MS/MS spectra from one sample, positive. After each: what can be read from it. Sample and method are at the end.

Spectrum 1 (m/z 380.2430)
332.200 301 C20H28O4+•
300.196 160 C19H26NO2+ (C2H8O3 lost)
286.182 198 C18H24NO2+ (C3H10O3 lost)
268.171 663 C18H22NO+ (C3H12O4 lost)
251.113 153
250.107 745 C13H16NO4+ (C8H18O lost)
240.138 215
223.094 165
222.111 400
206.081 485 C11H12NO3+ (C10H22O2 lost)
204.104 423
188.071 285 C11H10NO2+ (C10H24O3 lost)
179.103 171
179.070 234 C10H11O3+
178.123 384 C11H16NO+
177.089 171
176.107 946 C11H14NO+
167.109 154
151.111 272
150.099 172
149.095 999 C10H13O+
148.111 163
136.076 615 C8H10NO+
133.099 177
123.082 178
109.100 173
107.084 198
107.049 418 C7H7O+
Ion C21H34NO5+, likely [M+H]+ of C21H33NO5; structure open. Confidence 0.79. Retention 5.9 min.

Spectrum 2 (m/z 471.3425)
418.222 158
305.165 39
277.141 37
268.117 58
251.112 149
250.108 999 C13H16NO4+
249.098 51
248.094 217
240.124 66 C12H18NO4+
232.096 35
224.092 67 C11H14NO4+
223.112 68 C16H15O+
222.112 248 C12H16NO3+
206.082 140 C11H12NO3+
204.102 170 C12H14NO2+
179.126 50
178.123 311 C11H16NO+
177.091 42 C11H13O2+
176.107 208 C11H14NO+
167.106 37
154.086 45 C8H12NO2+
151.112 62 C10H15O+
150.100 38
149.096 295 C10H13O+
137.059 39
136.075 109 C8H10NO+
123.082 51
107.050 50 C7H7O+
Tentative composition C25H47N2O6+. This ion alone may not settle the call. Confidence 0.56. Retention 5.9 min.

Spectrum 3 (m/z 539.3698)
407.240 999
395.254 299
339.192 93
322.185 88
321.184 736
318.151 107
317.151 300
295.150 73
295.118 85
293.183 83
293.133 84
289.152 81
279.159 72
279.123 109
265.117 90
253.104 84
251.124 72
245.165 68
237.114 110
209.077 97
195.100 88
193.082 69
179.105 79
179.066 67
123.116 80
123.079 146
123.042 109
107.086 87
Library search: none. No confident formula. Fragments with one fitting formula: 107.086 C8H11+. Retention 5.9 min.

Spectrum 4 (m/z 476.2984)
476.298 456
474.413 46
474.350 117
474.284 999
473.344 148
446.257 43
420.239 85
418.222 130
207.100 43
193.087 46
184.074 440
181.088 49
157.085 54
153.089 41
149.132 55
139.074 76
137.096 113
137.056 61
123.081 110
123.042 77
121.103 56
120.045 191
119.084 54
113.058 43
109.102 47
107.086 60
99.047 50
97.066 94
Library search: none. No confident formula. Fragments with one fitting formula: 149.132 C11H17+, 97.066 C6H9O+. Retention 5.9 min.

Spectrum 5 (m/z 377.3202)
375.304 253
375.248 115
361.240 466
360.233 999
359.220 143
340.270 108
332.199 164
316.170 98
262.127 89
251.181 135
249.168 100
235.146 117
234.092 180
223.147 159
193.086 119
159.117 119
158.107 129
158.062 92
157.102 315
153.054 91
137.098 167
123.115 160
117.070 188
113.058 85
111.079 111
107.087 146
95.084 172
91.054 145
Ion formula C28H41+; adduct and structure open. A better scan would help confirm this. Some main peaks are unassigned, so the spectrum may be mixed. Retention 5.9 min.

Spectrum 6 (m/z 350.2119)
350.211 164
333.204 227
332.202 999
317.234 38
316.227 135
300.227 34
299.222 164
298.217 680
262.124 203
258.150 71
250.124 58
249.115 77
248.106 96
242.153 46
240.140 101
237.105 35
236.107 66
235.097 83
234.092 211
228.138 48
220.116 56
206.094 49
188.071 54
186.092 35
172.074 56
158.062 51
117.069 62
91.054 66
Tentative composition C23H28NO2+. Retention 6.0 min.

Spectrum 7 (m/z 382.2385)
351.214 59
350.212 215 C23H28NO2+ (CH4O lost)
334.208 27
333.205 263
332.202 999 C23H26NO+ (CH6O2 lost)
304.207 22
268.170 29
262.124 91
258.150 50 C16H20NO2+ (C8H12O lost)
250.121 29
249.113 21
248.107 59
240.139 32
236.105 46
235.097 51
234.091 120
206.096 21
188.069 31
123.080 21
91.055 47 C7H7+
Ion C24H32NO3+, likely [M+H]+ of C24H31NO3; structure open. Confidence 0.83. Retention 6.0 min.

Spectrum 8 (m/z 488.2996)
488.298 999 C26H43NNaO6+ precursor
486.416 75
435.250 69
434.255 184
432.240 113
431.352 147
315.163 101
305.175 96 C18H25O4+ (C8H18NNaO2 lost)
264.123 241 C14H18NO4+
255.122 97 C11H20NaO5+
241.089 83
236.132 164
218.120 87
209.081 199 C11H13O4+
197.080 74 C10H13O4+
195.100 92 C9H16NaO3+
193.139 78
192.136 99 C10H19NNaO+
181.086 75 C10H13O3+
179.065 70
169.089 70 C12H11N+•
139.075 111 C8H11O2+
125.058 72 C5H10NaO2+
123.080 166
123.041 106
109.065 74 C7H9O+
97.066 70 C6H9O+
95.086 83 C7H11+
Tentative composition C26H43NNaO6+. A better scan would help confirm this. Confidence 0.84. Retention 6.0 min.

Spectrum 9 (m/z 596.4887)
596.489 178 C35H66NO6+ precursor
394.368 52 C25H48NO2+
369.357 251
368.352 999 C23H46NO2+
328.320 25
312.301 26
311.295 239 C20H39O2+
295.152 26
123.117 155 C9H15+
123.041 33
102.092 70 C5H12NO+
Tentative composition C35H66NO6+. A better scan would help confirm this. Confidence 0.89. Retention 6.0 min.

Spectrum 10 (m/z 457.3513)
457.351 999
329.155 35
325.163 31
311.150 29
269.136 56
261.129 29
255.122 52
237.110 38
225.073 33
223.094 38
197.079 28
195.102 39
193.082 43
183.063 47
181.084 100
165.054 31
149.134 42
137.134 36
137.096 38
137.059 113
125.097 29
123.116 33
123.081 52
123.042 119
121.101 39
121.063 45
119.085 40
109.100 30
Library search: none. No confident formula. Fragments with one fitting formula: 137.096 C9H13O+, 125.097 C8H13O+, 121.101 C9H13+, 119.085 C9H11+. Retention 6.1 min.

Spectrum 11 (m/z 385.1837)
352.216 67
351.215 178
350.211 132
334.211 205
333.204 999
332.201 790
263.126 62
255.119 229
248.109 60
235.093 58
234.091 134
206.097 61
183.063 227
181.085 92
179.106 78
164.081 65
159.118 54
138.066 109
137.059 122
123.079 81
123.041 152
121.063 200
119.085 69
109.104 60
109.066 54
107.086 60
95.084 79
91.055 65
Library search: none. No confident formula. Fragments with one fitting formula: 138.066 C6H8N3O+, 119.085 C9H11+, 107.086 C8H11+, 91.055 C7H7+. Retention 6.1 min.

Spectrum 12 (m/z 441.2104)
439.418 220
439.226 371
295.152 192 C14H24NaO5+ (C6H10O4 lost)
267.121 224 C12H20NaO5+ (C8H14O4 lost)
255.116 339
251.126 374 C12H20NaO4+ (C8H14O5 lost)
237.108 340
223.094 192 C10H16NaO4+
209.080 206
197.080 220 C10H13O4+
195.100 342 C9H16NaO3+
193.086 370 C11H13O3+
183.059 216
181.083 431 C8H14NaO3+
179.104 254 C9H16NaO2+
161.096 230 C11H13O+
151.148 270 C11H19+
137.096 192 C9H13O+
137.058 229 C6H10NaO2+
123.118 267
123.082 549
123.041 999
121.061 448
119.084 263
109.103 340
107.085 222 C8H11+
97.066 241
95.086 246 C7H11+
Ion C20H34NaO9+, likely [M+Na]+ of C20H34O9; structure open. A better scan would help confirm this. Confidence 0.81. Retention 6.1 min.

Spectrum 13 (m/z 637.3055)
637.308 288 C33H51O8P2+ precursor
583.244 72
582.247 378
581.243 999 C29H43O8P2+ (C4H8 lost)
527.190 26
526.185 136
525.181 445 C25H35O8P2+ (C8H16 lost)
469.118 93 C21H27O8P2+ (C12H24 lost)
394.094 48
393.086 501 C15H23O8P2+
351.178 41
338.027 45
337.166 28
337.024 426 C11H15O8P2+
329.161 26
323.146 43
295.111 45
267.122 23
260.992 24
255.120 26
239.047 54 C11H12O4P+
237.110 32
209.078 27
193.083 35
148.123 25
147.116 98 C11H15+
137.061 24
123.041 40
Tentative composition C33H51O8P2+. Confidence 0.58. Retention 6.1 min.
Candidates for C33H50O8P2 [M+H]+, with the chance of each: CC(C)(C)c1ccc(OP2(=O)OCC3(CO2)COP(=O)(Oc2ccc(C(C)(C)C)cc2C(C)(C)C)OC3)c(C(C)(C)C)c1: 47% | something else: 53%

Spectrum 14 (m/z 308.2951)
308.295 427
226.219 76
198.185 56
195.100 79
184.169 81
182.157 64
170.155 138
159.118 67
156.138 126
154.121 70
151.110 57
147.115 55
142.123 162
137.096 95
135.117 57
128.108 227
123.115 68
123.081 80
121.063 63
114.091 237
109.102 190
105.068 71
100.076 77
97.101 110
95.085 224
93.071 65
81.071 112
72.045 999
Ion formula C20H38NO+; adduct and structure open. A better scan would help confirm this. Retention 6.2 min.

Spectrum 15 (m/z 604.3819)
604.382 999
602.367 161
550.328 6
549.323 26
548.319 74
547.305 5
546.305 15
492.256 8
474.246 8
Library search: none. Ranked ion formulas (unconfirmed): C38H54NO3S+ (82% of fragment height); C32H55NNaO8+ (82% of fragment height). Top candidate: [M+H]+ of C38H53NO3S. If C38H54NO3S+: peaks explained: 548.319 C34H46NO3S+, 546.305 C34H44NO3S+, 492.256 C30H38NO3S+, 474.246 C30H36NO2S+. Losses from the precursor: C4H8 to 548.319. Retention 6.3 min.

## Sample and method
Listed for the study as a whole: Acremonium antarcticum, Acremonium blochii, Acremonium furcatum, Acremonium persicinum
Acquired on: impact HD
Preparation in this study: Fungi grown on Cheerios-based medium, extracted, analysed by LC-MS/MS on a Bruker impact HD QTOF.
Method: LC-MS/MS, Bruker impact HD
Medium: Cheerios-based medium
Data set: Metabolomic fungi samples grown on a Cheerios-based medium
Tags: Metabolomic, fungi, Microbes, Cheerios
